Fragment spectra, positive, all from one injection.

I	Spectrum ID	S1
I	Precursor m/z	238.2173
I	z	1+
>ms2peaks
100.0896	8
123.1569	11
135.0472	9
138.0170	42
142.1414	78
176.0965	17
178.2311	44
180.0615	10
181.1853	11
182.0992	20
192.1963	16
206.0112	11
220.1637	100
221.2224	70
Tentative composition C15H28NO+. This scan alone may not settle the call. Some main peaks are unassigned, so the spectrum may be mixed. Observed at 251 s.

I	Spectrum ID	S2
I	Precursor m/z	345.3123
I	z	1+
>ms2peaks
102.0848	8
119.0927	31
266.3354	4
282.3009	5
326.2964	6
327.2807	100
Tentative composition C19H41N2O3+. This scan alone may not settle the call. Some main peaks are unassigned, so the spectrum may be mixed. Observed at 256 s.

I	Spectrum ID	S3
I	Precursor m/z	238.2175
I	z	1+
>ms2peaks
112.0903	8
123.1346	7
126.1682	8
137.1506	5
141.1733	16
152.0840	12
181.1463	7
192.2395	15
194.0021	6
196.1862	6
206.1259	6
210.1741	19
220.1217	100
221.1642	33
Tentative composition C15H28NO+. This scan alone may not settle the call. Some main peaks are unassigned, so the spectrum may be mixed. Observed at 260 s.

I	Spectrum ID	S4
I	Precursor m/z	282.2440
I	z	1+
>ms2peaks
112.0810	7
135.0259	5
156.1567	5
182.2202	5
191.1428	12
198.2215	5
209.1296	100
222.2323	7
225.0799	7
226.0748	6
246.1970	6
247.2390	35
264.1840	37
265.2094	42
Tentative composition C17H32NO2+. Some main peaks are unassigned, so the spectrum may be mixed. Observed at 262 s.

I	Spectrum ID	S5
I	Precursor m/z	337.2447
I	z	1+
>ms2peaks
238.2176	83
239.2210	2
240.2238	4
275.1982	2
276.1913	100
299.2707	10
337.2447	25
Candidate ion formulas, none certain: C14H33N4O5+, score 0.16. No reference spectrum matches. Observed at 262 s.

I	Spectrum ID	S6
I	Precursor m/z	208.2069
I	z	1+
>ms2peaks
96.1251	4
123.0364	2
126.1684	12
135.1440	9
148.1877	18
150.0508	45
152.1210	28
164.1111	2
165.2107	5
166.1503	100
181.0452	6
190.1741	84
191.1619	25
Tentative composition C14H26N+. Some main peaks are unassigned, so the spectrum may be mixed. Observed at 263 s.

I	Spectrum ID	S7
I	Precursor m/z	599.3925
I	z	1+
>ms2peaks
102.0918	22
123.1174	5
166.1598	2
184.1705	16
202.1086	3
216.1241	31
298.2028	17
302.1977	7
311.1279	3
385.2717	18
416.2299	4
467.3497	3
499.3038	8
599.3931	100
Low-mass fragments fit 166.1598 C11H20N+, 123.1174 C9H15+. Candidate ion formulas, none certain: C31H55N2O9+, score 0.10. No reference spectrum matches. Observed at 270 s.

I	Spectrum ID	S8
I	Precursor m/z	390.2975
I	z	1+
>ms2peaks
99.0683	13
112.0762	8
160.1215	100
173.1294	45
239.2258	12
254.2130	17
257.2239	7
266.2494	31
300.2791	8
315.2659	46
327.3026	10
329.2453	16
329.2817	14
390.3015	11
Neutral losses: C2H5NO2 to 315.2659. Candidate ion formulas, none certain: C19H40N3O5+, score 0.24. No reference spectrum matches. Observed at 274 s.

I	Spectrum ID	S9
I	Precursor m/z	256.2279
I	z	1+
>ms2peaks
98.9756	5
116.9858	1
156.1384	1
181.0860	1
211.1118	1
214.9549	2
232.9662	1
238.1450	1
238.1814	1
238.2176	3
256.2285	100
Ion formula C15H30NO2+; adduct and structure open. This scan alone may not settle the call. Observed at 276 s.

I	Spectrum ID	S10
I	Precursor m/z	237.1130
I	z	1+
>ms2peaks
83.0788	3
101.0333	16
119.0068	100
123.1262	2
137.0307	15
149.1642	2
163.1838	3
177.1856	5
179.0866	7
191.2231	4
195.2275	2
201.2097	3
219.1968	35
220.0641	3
Ion formula C13H17O4+; adduct and structure open. This scan alone may not settle the call. Some main peaks are unassigned, so the spectrum may be mixed. Observed at 277 s.

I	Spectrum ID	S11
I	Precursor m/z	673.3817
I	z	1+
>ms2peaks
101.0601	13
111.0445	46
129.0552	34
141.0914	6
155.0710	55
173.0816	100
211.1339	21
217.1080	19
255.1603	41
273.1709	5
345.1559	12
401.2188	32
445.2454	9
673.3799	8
Tentative composition C34H57O13+. This ion alone may not settle the call. Estimated probability 0.79. Observed at 281 s.
Fragment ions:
  101.0601: C5H9O2+
  111.0445: C6H7O2+
  129.0552: C6H9O3+
  141.0914: C8H13O2+
  155.0710: C8H11O3+
  173.0816: C8H13O4+
  211.1339: C12H19O3+
  217.1080: C10H17O5+
  255.1603: C14H23O4+
  273.1709: C14H25O5+
  345.1559: C16H25O8+
  401.2188: C20H33O8+
  445.2454: C22H37O9+
  673.3799: C34H57O13+ precursor

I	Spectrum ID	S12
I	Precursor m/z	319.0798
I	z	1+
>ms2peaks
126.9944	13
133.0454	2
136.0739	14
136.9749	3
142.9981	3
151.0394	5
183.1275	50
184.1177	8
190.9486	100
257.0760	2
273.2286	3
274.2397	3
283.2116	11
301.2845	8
Tentative composition C20H15O2S+. This scan alone may not settle the call. Some main peaks are unassigned, so the spectrum may be mixed. Observed at 284 s.

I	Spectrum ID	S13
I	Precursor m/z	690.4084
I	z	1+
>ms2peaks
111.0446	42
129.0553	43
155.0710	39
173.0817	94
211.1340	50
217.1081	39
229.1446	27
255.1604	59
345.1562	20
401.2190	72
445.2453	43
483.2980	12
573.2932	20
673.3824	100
Ion C34H60NO13+, likely [M+NH4]+ of C34H56O13; structure open. Class: Carboxylic acids and derivatives. Estimated probability 0.81. Observed at 284 s.
Fragment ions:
  111.0446: C6H7O2+
  129.0553: C6H9O3+
  155.0710: C8H11O3+
  173.0817: C8H13O4+
  211.1340: C12H19O3+
  217.1081: C10H17O5+
  229.1446: C12H21O4+
  255.1604: C14H23O4+
  345.1562: C16H25O8+
  401.2190: C20H33O8+
  445.2453: C22H37O9+
  483.2980: C26H43O8+
  573.2932: C28H45O12+
  673.3824: C34H57O13+ (loss of NH3)

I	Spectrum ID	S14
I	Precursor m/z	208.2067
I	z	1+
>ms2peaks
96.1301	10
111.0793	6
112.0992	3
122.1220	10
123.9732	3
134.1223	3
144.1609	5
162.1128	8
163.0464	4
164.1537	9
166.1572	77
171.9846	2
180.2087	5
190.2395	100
Tentative composition C14H26N+. This scan alone may not settle the call. Some main peaks are unassigned, so the spectrum may be mixed. Observed at 286 s.

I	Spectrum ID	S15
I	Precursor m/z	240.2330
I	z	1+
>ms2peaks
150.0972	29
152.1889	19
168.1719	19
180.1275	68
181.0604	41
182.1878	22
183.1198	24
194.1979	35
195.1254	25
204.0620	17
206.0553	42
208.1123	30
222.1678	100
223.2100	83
Tentative composition C15H30NO+. Some main peaks are unassigned, so the spectrum may be mixed. Observed at 290 s.

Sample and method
Organism: Homo sapiens
Acquired on: LTQ Orbitrap Velos
Strain: HEK293T-ACE2
Treatment: mock infection
Time: 24 h
Material: cells
Study: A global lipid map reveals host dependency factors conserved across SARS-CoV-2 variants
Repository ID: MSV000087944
